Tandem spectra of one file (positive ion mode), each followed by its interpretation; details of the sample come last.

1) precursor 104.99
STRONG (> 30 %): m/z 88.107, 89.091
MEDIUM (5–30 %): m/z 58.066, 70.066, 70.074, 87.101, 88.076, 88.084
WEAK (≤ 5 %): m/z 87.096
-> Unknown. RT = 21.0 min

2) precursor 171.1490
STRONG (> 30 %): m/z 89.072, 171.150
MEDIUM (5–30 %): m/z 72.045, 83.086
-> Low-mass fragments fit 89.072 C3H9N2O+, 83.086 C6H11+, 72.045 C3H6NO+. RT = 20.6 min

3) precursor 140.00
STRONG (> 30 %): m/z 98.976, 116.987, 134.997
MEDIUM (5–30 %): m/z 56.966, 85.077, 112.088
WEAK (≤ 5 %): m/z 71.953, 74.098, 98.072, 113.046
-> Reads as inorganic or metal-containing ion. RT = 20.8 min

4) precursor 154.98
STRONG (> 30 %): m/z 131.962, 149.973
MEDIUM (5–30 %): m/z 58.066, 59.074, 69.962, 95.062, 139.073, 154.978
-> Reads as inorganic or metal-containing ion. RT = 21.2 min

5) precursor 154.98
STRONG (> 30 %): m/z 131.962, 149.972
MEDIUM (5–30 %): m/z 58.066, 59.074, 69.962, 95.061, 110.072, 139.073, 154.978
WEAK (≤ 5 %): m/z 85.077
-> Reads as inorganic or metal-containing ion. RT = 20.7 min

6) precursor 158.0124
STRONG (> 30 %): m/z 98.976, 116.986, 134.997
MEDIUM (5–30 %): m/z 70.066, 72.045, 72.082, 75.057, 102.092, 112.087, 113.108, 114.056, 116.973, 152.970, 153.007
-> Reads as inorganic or metal-containing ion. RT = 21.0 min

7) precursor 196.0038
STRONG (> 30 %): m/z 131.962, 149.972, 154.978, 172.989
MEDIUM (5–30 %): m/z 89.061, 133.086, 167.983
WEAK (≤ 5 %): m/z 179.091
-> Reads as inorganic or metal-containing ion. RT = 21.0 min

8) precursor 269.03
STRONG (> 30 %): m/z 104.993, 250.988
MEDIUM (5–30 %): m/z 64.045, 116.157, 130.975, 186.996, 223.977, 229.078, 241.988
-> Reads as inorganic or metal-containing ion. RT = 20.7 min

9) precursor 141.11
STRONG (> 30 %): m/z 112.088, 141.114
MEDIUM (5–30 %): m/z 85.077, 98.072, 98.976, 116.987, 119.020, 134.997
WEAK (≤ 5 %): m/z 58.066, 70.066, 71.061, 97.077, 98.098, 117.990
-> No confident match or formula. RT = 21.2 min

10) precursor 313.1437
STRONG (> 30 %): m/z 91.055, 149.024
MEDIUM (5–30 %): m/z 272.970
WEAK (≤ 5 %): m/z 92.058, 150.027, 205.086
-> Low-mass fragments fit 91.055 C7H7+. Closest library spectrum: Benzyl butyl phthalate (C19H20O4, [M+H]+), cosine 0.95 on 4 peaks; too weak to name it. RT = 21.3 min

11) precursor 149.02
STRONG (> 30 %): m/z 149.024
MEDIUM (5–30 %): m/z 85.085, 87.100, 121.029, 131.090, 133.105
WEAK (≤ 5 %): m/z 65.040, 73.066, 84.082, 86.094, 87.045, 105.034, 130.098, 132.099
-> Not annotated. RT = 21.0 min

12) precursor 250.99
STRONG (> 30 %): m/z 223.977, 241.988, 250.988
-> Reads as inorganic or metal-containing ion. RT = 20.7 min

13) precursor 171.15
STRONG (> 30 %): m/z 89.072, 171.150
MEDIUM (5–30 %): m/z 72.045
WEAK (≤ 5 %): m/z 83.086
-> Low-mass fragments fit 89.072 C3H9N2O+, 83.086 C6H11+, 72.045 C3H6NO+. RT = 20.9 min

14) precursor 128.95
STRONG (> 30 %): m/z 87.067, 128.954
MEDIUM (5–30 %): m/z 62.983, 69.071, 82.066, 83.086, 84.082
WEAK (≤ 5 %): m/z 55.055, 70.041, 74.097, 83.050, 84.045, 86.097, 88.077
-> Not annotated. RT = 20.7 min

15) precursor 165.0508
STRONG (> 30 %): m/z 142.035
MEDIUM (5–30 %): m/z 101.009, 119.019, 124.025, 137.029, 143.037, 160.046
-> Probably not a sample metabolite as such: magnesium adduct ion, MgC6H9N2O2+. RT = 20.7 min

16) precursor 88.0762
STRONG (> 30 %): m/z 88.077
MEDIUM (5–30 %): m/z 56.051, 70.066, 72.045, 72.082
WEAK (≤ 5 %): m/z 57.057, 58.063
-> Low-mass fragments fit 72.082 C4H10N+, 72.045 C3H6NO+, 70.066 C4H8N+. RT = 20.8 min

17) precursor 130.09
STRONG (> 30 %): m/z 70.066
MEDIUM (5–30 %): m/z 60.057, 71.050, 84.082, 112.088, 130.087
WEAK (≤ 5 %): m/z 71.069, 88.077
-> No confident match or formula. RT = 21.1 min

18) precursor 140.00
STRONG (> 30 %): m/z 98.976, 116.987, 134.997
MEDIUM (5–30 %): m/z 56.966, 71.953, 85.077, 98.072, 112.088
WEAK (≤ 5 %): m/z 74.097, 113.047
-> Reads as inorganic or metal-containing ion. RT = 21.3 min

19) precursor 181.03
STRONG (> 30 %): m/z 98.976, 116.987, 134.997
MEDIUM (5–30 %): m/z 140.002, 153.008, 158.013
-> Probably not a sample metabolite as such: calcium adduct ion, CaC9H10Na+. RT = 21.1 min

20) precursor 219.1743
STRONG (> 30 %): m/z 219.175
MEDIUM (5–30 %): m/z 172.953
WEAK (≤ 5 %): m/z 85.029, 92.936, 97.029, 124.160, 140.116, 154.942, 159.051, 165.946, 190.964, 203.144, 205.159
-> No annotation. RT = 21.3 min

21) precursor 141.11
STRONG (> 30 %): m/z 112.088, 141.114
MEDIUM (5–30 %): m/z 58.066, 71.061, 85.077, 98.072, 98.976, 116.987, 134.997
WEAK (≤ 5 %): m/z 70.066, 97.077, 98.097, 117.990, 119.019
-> Not annotated. RT = 20.8 min

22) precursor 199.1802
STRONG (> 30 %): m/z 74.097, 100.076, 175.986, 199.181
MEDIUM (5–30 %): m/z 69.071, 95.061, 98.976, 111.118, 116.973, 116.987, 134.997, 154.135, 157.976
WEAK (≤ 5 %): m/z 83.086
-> Low-mass fragments fit 154.135 C8H16N3+, 111.118 C8H15+, 100.076 C5H10NO+, 74.097 C4H12N+. RT = 20.9 min

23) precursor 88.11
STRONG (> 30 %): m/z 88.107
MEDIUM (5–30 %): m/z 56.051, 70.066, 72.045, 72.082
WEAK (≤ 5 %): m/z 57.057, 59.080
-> Unassigned. RT = 20.8 min

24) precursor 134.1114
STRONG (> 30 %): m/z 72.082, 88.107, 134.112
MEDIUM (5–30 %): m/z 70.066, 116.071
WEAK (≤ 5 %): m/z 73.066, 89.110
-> Not annotated. RT = 21.2 min

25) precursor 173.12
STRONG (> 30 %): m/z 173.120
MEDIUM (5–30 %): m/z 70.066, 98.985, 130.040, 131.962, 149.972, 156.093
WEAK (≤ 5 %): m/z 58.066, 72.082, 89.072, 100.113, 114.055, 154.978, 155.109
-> Unassigned. RT = 20.9 min

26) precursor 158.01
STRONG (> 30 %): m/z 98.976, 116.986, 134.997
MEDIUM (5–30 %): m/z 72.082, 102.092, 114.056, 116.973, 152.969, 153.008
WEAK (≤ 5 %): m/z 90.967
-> Reads as inorganic or metal-containing ion. RT = 20.6 min

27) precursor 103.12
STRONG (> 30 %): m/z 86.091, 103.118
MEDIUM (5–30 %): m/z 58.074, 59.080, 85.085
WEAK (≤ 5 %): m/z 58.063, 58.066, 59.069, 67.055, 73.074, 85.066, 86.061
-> Unknown. RT = 21.0 min

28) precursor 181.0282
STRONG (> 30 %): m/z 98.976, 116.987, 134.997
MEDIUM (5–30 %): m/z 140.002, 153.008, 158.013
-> Probably not a sample metabolite as such: calcium adduct ion, CaC6H9N2O2+. RT = 20.6 min

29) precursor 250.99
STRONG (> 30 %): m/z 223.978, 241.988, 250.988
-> Reads as inorganic or metal-containing ion. RT = 21.2 min

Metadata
Source: Avena barbata
Acquired on: Q Exactive
Preparation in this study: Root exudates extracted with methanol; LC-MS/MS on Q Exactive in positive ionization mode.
Run details: material: root exudate; time: 3 weeks; method: positive mode, MS/MS, Q Exactive; setting: hydroponic culture; extract: methanol
Dataset: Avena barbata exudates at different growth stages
Tags: Plant exudates, LCMS, Avena
Accession: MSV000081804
